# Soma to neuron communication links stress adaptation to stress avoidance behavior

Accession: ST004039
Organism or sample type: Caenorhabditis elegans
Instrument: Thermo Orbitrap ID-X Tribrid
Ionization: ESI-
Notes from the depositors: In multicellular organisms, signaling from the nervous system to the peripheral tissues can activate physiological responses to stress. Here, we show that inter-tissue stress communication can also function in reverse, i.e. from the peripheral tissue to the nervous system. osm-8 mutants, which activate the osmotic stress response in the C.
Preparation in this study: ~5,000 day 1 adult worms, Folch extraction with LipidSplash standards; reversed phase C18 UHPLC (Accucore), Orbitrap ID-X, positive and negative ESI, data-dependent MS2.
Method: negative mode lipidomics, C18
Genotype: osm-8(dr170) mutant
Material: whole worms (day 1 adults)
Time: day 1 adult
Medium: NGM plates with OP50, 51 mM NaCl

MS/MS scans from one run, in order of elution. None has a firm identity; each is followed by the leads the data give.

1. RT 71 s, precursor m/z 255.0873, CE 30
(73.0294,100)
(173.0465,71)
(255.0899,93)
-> Tentative composition C12H15O6-. A better scan would help confirm this. Confidence 0.83. The spectrum may be mixed.
Assigned peaks: m/z 73.0294 C3H5O2-; m/z 173.0465 C7H9O5- (loss of C5H6O); m/z 255.0899 C12H15O6- (precursor)

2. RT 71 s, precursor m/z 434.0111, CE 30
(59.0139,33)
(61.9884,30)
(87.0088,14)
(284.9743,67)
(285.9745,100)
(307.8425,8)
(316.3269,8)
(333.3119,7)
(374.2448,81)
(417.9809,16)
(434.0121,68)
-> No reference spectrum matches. Formula: undetermined. The spectrum may be mixed.

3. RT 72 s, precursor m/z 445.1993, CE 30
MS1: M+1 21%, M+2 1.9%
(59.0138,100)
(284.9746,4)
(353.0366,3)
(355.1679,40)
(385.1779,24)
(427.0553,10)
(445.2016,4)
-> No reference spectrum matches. Ranked ion formulas (unconfirmed): C21H34O8P-, score 0.83. If right, neutral C21H35O8P, [M-H]-. Under C21H34O8P-: main product ions: 385.1779 C19H30O6P-, 355.1679 C18H28O5P-, 59.0138 C2H3O2-. Neutral losses: C2H4O2 to 385.1779.

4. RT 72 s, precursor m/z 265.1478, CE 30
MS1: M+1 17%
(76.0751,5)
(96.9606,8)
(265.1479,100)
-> Likely formula C12H26O4S ([M-H]-, ion C12H25O4S-). A better scan would help confirm this. Confidence 0.74.
Assigned peaks: m/z 96.9606 HO4S-; m/z 265.1479 C12H25O4S- (precursor)
Ranked candidates for C12H26O4S [M-H]-: Dodecyl sulfate, CCCCCCCCCCCCOS(=O)(=O)O 0.21; other 0.79

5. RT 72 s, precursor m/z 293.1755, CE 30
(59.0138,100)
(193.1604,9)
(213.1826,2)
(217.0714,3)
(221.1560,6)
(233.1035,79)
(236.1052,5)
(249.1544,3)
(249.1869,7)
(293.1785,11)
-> Likely formula C17H26O4 ([M-H]-, ion C17H25O4-). A better scan would help confirm this. Confidence 0.85. The spectrum may be mixed.
Assigned peaks: m/z 59.0138 C2H3O2-; m/z 193.1604 C13H21O-; m/z 249.1869 C16H25O2- (loss of CO2); m/z 293.1785 C17H25O4- (precursor)

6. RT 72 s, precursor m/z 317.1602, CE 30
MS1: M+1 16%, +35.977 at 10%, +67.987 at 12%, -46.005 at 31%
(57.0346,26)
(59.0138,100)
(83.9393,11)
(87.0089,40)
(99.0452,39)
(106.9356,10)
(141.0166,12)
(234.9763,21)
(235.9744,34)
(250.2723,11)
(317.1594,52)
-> Tentative composition C15H25O7-. Confidence 0.84.
Assigned peaks: m/z 57.0346 C3H5O-; m/z 59.0138 C2H3O2-; m/z 87.0089 C3H3O3-; m/z 99.0452 C5H7O2-; m/z 317.1594 C15H25O7- (precursor)

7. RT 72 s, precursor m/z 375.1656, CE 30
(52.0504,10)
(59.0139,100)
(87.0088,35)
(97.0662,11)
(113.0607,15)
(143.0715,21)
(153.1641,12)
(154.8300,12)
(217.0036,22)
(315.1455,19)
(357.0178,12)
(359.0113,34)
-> Tentative composition C17H27O9-. Confidence 0.81. The spectrum may be mixed.
Assigned peaks: m/z 59.0139 C2H3O2-; m/z 87.0088 C3H3O3-; m/z 97.0662 C6H9O-; m/z 113.0607 C6H9O2-; m/z 143.0715 C7H11O3-; m/z 153.1641 C11H21-; m/z 315.1455 C15H23O7- (loss of C2H4O2)

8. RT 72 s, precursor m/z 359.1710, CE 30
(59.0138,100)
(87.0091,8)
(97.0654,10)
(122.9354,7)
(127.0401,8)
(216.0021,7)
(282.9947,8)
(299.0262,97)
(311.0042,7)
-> Tentative composition C17H27O8-. A better scan would help confirm this. Confidence 0.88. The spectrum may be mixed.
Assigned peaks: m/z 59.0138 C2H3O2-; m/z 87.0091 C3H3O3-; m/z 97.0654 C6H9O-; m/z 127.0401 C6H7O3-
